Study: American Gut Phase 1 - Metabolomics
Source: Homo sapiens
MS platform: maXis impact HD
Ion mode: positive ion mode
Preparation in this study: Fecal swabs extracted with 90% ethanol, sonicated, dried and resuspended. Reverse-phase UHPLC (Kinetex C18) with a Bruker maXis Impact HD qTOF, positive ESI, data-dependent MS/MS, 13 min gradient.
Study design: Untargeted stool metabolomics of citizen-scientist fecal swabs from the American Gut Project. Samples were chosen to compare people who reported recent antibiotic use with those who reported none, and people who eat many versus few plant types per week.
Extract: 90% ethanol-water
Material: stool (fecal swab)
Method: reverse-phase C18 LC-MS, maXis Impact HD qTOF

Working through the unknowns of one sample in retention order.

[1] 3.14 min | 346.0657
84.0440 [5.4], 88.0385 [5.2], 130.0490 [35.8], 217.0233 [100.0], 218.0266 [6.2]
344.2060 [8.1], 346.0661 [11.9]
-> Neutral losses: C5H7NO3 to 217.0233. Fragments with one fitting formula: 130.0490 C5H8NO3+, 88.0385 C3H6NO2+, 84.0440 C4H6NO+.

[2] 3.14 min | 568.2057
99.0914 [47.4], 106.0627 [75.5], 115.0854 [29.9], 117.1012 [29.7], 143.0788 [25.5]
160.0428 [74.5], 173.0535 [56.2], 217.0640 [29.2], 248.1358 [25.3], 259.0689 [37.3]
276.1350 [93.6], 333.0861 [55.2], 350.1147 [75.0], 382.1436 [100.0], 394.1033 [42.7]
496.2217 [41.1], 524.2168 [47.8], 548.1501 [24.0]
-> Fragments with one fitting formula: 117.1012 C5H13N2O+, 115.0854 C5H11N2O+, 99.0914 C5H11N2+.

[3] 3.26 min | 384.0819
87.0415 [3.0], 89.0579 [8.9], 92.0488 [12.7] <C6H6N+>, 111.0407 [2.9], 122.0598 [11.5]
133.0845 [7.6], 138.0514 [3.7], 140.0697 [2.0] <C7H10NO2+>, 152.0700 [23.2], 153.0751 [3.9]
155.0697 [2.0], 175.0972 [1.7], 184.0421 [16.7], 201.0466 [3.8], 351.1004 [5.3] <C16H15F2N3O4+•>
382.0609 [3.4], 382.1900 [3.2], 384.0816 [100.0] <C16H16F2N3O4S+ (precursor)>
-> Ion C16H16F2N3O4S+, likely [M+H]+ of C16H15F2N3O4S; structure open. Confidence 0.86.
Possible structures for C16H15F2N3O4S [M+H]+ (probability): COc1ccnc(CSn2cnc3c2CCC2=C3OC(F)(F)O2)c1OC (16%) | COc1ccnc(CSc2nc3cc(OC(F)F)c(O)cc3[nH]2)c1OC (in silico) (9%) | Pantoprazole, COc1ccnc(CS(=O)c2nc3cc(OC(F)F)ccc3[nH]2)c1OC (4%) | something else (71%)

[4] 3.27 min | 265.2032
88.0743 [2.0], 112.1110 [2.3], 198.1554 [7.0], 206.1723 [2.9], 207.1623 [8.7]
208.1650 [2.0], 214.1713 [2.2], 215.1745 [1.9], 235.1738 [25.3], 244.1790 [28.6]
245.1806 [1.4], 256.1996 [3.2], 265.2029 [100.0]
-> Fragments with one fitting formula: 112.1110 C7H14N+, 88.0743 C4H10NO+.

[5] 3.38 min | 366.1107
85.0398 [4.9] <C3H5N2O+>, 128.0522 [22.9] <C6H10NS+>, 173.0692 [6.0] <C10H9N2O+ (C6H11NO4S lost)>, 174.0569 [35.9] <C7H12NO2S+ (C9H8N2O3 lost)>, 175.0539 [4.1]
216.0764 [20.0] <C11H10N3O2+ (C5H10O3S lost)>, 302.0959 [8.6] <C15H16N3O2S+ (CH2O2 + H2O lost)>, 348.1010 [100.0] <C16H18N3O4S+ (H2O lost)>, 349.1007 [17.2], 366.1128 [5.5] <C16H20N3O5S+ (precursor)>
-> Best ion formula, uncertain: C16H20N3O5S+. Confidence 0.68.

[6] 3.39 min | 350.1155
85.0370 [7.5], 100.0380 [8.1] <C4H6NO2+>, 104.0542 [6.8], 128.0533 [35.3], 129.0549 [7.5]
132.0809 [7.2] <C9H10N+>, 145.0726 [7.1], 147.0918 [14.2] <C9H11N2+>, 174.0574 [43.7] <C7H12NO2S+ (C9H8N2O2 lost)>, 175.0566 [10.7] <C11H11S+ (C5H9N3O4 lost)>
216.0770 [12.3] <C13H12O3+•>, 218.0904 [24.1] <C11H12N3O2+ (C5H8O2S lost)>, 302.0895 [7.5], 304.1094 [20.5] <C15H18N3O2S+ (CH2O2 lost)>, 305.1178 [5.5] <C15H19N3O2S+•>
307.1125 [9.2], 348.1019 [29.5], 350.1164 [100.0] <C16H20N3O4S+ (precursor)>
-> Ion C16H20N3O4S+, likely [M+H]+ of C16H19N3O4S; structure open. A better scan would help confirm this. Confidence 0.74.

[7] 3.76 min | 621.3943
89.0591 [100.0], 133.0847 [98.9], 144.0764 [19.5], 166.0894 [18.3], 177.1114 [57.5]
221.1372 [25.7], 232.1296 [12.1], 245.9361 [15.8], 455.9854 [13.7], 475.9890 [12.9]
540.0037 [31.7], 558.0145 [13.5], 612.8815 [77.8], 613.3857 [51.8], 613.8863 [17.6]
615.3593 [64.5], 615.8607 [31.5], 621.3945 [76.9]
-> Fragments with one fitting formula: 89.0591 C4H9O2+.

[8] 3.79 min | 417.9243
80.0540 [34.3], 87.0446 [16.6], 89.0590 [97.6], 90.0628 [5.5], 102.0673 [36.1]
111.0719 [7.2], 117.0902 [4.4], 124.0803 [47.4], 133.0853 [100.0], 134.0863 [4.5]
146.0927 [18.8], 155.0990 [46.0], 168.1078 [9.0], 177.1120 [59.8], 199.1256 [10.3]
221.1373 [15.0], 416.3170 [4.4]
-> Fragments with one fitting formula: 89.0590 C4H9O2+, 87.0446 C4H7O2+.
